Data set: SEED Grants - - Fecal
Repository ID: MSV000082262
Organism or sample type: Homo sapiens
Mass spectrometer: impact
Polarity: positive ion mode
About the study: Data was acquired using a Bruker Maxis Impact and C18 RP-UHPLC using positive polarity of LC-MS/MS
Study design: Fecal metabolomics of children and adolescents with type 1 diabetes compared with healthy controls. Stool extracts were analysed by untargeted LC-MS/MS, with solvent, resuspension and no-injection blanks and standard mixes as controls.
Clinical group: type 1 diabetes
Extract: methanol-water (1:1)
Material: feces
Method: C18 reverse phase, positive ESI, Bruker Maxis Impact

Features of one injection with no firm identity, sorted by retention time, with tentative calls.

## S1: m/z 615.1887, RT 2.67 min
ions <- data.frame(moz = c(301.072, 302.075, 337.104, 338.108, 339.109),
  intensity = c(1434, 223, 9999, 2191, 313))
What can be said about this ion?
Ranked ion formulas (unconfirmed): C34H31O11+ (score 0.14, explains 100%); C27H35O16+ (score 0.11, explains 100%).

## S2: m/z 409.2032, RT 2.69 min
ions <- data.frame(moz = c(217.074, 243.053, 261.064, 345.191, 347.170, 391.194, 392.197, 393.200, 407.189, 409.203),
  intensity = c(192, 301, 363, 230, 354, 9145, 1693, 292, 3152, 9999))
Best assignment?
Mass differences fit H2O to 391.194.

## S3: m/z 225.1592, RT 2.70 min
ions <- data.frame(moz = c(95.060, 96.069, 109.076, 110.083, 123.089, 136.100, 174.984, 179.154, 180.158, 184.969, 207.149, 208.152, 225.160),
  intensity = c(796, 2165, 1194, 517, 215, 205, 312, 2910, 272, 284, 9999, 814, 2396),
  ion = c("C5H7N2+", NA, "C6H9N2+", NA, NA, NA, NA, "C11H19N2+ loss of CH2O2", NA, NA, "C12H19N2O+ loss of H2O", NA, "precursor"))
What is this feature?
[M+H]+ of C12H20N2O2; best candidate, uncertain: 8-(1-methylimidazol-2-yl)octanoic acid, Cn1ccnc1CCCCCCCC(=O)O. Likely class: Fatty Acyls.
Structure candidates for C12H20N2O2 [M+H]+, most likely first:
- 8-(1-methylimidazol-2-yl)octanoic acid, Cn1ccnc1CCCCCCCC(=O)O (0.50)
- not listed (0.50)

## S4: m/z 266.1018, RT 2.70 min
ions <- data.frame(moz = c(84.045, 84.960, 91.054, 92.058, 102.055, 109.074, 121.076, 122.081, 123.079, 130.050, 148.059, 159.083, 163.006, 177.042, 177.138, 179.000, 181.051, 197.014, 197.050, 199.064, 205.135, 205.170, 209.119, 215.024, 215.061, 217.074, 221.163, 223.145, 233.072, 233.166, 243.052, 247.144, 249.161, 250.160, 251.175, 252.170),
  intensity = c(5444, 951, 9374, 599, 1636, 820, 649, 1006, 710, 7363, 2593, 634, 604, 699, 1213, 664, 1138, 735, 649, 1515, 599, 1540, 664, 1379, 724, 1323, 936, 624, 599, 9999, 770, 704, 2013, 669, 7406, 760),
  ion = c("C4H6NO+", NA, "C7H7+", NA, "C4H8NO2+", NA, NA, NA, "C8H11O+", "C5H8NO3+", "C5H10NO4+", NA, NA, NA, NA, NA, "C9H9O4+ loss of C4H7NO", NA, NA, NA, NA, NA, NA, NA, NA, NA, NA, NA, NA, NA, NA, NA, NA, NA, NA, NA))
Best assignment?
Composition C13H16NO5+; not identified further. Likely class: Carboxylic acids and derivatives.

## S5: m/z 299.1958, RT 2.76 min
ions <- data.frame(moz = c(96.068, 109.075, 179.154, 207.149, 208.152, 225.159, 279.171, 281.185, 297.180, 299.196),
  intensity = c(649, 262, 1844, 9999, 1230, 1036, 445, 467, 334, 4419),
  ion = c(NA, NA, "C11H19N2+", "C12H19N2O+ loss of C3H8O3", NA, "C12H21N2O2+ loss of C3H6O2", NA, "C15H25N2O3+ loss of H2O", NA, "precursor"))
Which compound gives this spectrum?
Best ion formula, uncertain: C15H27N2O4+.

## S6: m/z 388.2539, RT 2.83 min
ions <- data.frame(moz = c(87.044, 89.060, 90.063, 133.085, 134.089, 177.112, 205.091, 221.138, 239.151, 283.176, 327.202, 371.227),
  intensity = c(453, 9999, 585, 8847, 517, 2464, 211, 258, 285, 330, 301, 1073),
  ion = c("C4H7O2+", "C4H9O2+ from *CCOCCO", NA, "C6H13O3+ from *CCOCCOCCO", NA, "C8H17O4+ from *CCOCCOCCOCCO", NA, NA, NA, NA, NA, "C16H35O9+ loss of NH3"))
Annotation?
[M+NH4]+ of C16H34O9, probably Octaethylene glycol, OCCOCCOCCOCCOCCOCCOCCOCCO. Likely class: Organooxygen compounds.
Structure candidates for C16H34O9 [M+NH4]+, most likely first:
- Octaethylene glycol, OCCOCCOCCOCCOCCOCCOCCOCCO (0.88)
- not listed (0.12)

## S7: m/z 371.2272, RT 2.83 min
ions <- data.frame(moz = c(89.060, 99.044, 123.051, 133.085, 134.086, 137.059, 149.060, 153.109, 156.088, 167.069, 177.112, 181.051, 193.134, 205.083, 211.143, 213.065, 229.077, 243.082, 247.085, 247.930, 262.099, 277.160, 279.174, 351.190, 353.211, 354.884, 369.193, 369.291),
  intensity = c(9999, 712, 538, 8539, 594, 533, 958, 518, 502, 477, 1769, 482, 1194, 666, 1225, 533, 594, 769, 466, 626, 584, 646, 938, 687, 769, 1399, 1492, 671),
  ion = c("C4H9O2+", "C5H7O2+", NA, "C6H13O3+", NA, "C8H9O2+", "C9H9O2+", NA, NA, "C9H11O3+", "C8H17O4+", "C9H9O4+", NA, NA, NA, NA, NA, NA, NA, NA, NA, NA, NA, NA, NA, NA, NA, NA))
Annotation?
[M+H]+ of C16H34O9; best candidate, uncertain: Octaethylene glycol, OCCOCCOCCOCCOCCOCCOCCOCCO. A better scan would help confirm this.
Structure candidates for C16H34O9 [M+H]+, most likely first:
- Octaethylene glycol, OCCOCCOCCOCCOCCOCCOCCOCCO (0.64)
- not listed (0.36)

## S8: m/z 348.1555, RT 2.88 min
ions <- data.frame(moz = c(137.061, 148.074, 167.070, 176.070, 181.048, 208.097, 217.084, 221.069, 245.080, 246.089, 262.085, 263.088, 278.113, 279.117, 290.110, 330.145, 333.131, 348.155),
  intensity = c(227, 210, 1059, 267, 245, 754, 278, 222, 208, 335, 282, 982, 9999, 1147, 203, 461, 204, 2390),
  ion = c(NA, NA, "C9H11O3+", NA, NA, "C11H14NO3+", NA, NA, NA, NA, NA, NA, "C13H16N3O4+ loss of C4H6O", NA, NA, "C17H20N3O4+ loss of H2O", NA, "precursor"))
Annotation?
Best ion formula, uncertain: C17H22N3O5+.

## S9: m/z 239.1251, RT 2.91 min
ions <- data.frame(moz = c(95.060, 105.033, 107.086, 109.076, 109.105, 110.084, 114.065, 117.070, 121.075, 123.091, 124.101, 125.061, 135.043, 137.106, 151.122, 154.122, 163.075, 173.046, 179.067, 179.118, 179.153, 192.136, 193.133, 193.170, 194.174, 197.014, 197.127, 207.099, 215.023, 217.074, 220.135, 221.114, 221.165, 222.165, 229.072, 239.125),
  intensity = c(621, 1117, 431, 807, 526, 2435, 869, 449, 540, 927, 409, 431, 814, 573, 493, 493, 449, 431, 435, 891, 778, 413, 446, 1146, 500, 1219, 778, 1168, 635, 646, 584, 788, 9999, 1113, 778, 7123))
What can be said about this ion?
Mass differences fit CH4O to 207.099, C5H7NO3 to 110.084.

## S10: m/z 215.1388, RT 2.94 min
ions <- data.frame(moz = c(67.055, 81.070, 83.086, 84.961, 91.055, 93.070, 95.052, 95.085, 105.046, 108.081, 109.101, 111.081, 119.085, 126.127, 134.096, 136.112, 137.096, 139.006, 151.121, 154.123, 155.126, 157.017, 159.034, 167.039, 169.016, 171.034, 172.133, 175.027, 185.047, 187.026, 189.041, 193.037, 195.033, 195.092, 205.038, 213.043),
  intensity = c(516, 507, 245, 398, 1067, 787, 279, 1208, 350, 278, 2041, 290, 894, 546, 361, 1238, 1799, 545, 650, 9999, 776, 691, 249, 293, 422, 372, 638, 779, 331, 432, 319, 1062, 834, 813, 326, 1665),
  ion = c("C5H7+", "C6H9+", NA, NA, "C7H7+", "C7H9+", NA, "C7H11+", NA, NA, "C8H13+", NA, "C9H11+ loss of CH8N2O3", "C8H16N+ loss of C2H3NO3", NA, "C9H14N+ loss of CH5NO3", "C9H13O+ loss of CH6N2O2", NA, NA, "C9H16NO+ loss of CH3NO2", NA, NA, NA, NA, NA, NA, "C9H18NO2+ loss of HNCO", NA, NA, NA, NA, NA, NA, NA, NA, NA))
Identity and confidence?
Best ion formula, uncertain: C10H19N2O3+.
Structure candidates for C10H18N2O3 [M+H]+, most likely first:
- 2-[1-[(carbamoylamino)methyl]cyclohexyl]acetic acid, NC(=O)NCC1(CC(=O)O)CCCCC1 (0.22)
- not listed (0.78)

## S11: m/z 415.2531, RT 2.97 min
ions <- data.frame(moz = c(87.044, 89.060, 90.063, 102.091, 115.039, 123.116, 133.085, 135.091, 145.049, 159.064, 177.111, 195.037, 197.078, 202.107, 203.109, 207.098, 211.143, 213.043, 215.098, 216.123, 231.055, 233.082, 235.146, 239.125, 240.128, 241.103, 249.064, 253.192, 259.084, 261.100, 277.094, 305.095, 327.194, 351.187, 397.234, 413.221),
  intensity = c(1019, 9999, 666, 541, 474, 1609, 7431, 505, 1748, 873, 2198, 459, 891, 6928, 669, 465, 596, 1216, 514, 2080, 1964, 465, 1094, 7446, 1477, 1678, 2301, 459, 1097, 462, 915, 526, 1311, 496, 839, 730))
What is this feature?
[M+H]+ of C18H38O10; best candidate, uncertain: Nonaethylene glycol, OCCOCCOCCOCCOCCOCCOCCOCCOCCO. Some main peaks are unassigned, so the spectrum may be mixed.

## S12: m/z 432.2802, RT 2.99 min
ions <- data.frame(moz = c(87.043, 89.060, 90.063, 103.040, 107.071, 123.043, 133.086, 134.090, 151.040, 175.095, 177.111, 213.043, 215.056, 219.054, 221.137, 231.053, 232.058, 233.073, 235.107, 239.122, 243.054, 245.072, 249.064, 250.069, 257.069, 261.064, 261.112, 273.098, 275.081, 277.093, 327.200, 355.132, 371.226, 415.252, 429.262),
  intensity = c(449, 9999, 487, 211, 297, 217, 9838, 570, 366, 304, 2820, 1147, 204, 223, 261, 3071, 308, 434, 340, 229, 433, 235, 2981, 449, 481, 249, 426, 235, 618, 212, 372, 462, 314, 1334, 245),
  ion = c("C4H7O2+", "C4H9O2+ from *CCOCCO", NA, NA, NA, NA, "C6H13O3+ from *CCOCCOCCO", NA, NA, NA, "C8H17O4+ from *CCOCCOCCOCCO", NA, NA, NA, NA, NA, NA, NA, NA, NA, NA, NA, NA, NA, NA, NA, NA, NA, NA, NA, NA, NA, NA, "C18H39O10+ loss of NH3", NA))
Identity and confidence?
[M+NH4]+ of C18H38O10, probably Nonaethylene glycol, OCCOCCOCCOCCOCCOCCOCCOCCOCCO. Likely class: Organooxygen compounds.
Structure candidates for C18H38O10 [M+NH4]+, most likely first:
- Nonaethylene glycol, OCCOCCOCCOCCOCCOCCOCCOCCOCCO (0.83)
- not listed (0.17)

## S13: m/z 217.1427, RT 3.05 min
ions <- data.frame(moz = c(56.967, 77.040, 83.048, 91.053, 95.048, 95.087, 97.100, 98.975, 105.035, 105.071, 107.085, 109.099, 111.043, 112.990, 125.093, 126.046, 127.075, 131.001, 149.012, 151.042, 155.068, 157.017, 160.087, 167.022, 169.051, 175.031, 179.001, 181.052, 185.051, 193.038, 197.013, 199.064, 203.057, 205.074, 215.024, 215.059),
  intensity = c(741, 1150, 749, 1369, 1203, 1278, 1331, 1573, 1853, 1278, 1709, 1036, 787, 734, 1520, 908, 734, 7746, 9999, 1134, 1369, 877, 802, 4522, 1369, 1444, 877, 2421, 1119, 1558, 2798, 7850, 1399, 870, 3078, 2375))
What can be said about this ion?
Best ion formula, uncertain: C11H21O4+. Some main peaks are unassigned, so the spectrum may be mixed.

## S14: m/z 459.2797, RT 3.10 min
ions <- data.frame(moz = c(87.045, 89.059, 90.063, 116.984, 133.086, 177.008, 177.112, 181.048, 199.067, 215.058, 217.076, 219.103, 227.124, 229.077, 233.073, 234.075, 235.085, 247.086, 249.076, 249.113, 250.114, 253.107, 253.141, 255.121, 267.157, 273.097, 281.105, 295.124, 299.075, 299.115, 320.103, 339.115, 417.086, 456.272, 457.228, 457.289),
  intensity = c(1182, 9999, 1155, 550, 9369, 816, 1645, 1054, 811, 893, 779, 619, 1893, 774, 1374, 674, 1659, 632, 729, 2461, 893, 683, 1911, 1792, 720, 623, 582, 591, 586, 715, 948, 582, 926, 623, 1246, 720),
  ion = c("C4H7O2+", "C4H9O2+ from *CCOCCO", NA, NA, "C6H13O3+ from *CCOCCOCCO", NA, "C8H17O4+ from *CCOCCOCCOCCO", "C9H9O4+", NA, "C9H11O6+", NA, "C13H15O3+", NA, NA, NA, NA, NA, NA, NA, "C14H17O4+", NA, NA, NA, NA, NA, NA, NA, NA, NA, NA, NA, NA, NA, NA, NA, NA))
Which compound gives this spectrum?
[M+H]+ of C20H42O11, probably decaethylene glycol, OCCOCCOCCOCCOCCOCCOCCOCCOCCOCCO. A better scan would help confirm this.
Structure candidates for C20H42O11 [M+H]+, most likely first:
- decaethylene glycol, OCCOCCOCCOCCOCCOCCOCCOCCOCCOCCO (0.78)
- not listed (0.22)

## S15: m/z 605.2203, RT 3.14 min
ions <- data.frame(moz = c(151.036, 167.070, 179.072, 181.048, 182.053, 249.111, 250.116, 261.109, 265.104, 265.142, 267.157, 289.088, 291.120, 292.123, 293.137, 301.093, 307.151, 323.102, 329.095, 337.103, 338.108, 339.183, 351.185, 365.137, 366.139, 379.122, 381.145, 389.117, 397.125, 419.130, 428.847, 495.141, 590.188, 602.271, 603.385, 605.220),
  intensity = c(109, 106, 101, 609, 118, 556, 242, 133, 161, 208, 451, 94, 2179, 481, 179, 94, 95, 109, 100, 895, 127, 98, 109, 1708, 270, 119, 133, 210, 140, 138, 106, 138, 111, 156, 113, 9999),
  ion = c("C6H8NaO3+", NA, "C10H11O3+", NA, NA, NA, NA, "C13H18NaO4+", NA, NA, NA, NA, NA, NA, NA, NA, NA, NA, NA, "C18H18NaO5+", NA, "C18H27O6+", "C19H27O6+", "C20H22NaO5+", NA, NA, NA, "C18H22NaO8+", "C20H22NaO7+", NA, NA, NA, NA, NA, NA, "precursor"))
What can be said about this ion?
[M+Na]+ of C28H38O13; probably Lyoniresinol 9'-glucoside, COc1cc(C2c3c(cc(OC)c(O)c3OC)CC(CO)C2COC2OC(CO)C(O)C(O)C2O)cc(OC)c1O or a near isomer. Likely class: Lignan glycosides.
Structure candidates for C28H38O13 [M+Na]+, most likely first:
- Lyoniresinol 9'-glucoside, COc1cc(C2c3c(cc(OC)c(O)c3OC)CC(CO)C2COC2OC(CO)C(O)C(O)C2O)cc(OC)c1O (0.71)
- Lyoniresinol 9-glucoside, COc1cc(C2c3c(cc(OC)c(O)c3OC)CC(COC3OC(CO)C(O)C(O)C3O)C2CO)cc(OC)c1O (0.03)
- not listed (0.26)

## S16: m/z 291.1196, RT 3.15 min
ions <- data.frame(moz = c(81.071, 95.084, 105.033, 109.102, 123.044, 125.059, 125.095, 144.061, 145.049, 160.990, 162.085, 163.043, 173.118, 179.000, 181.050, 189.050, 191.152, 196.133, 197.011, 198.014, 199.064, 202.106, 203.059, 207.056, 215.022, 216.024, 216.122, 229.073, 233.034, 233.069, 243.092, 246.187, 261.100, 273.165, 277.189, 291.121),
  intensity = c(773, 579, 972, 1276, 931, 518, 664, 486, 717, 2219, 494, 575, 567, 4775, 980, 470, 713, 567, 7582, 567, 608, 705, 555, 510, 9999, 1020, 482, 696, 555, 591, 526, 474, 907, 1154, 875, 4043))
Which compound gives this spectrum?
Best ion formula, uncertain: C14H20NaO5+. A better scan would help confirm this. Some main peaks are unassigned, so the spectrum may be mixed.
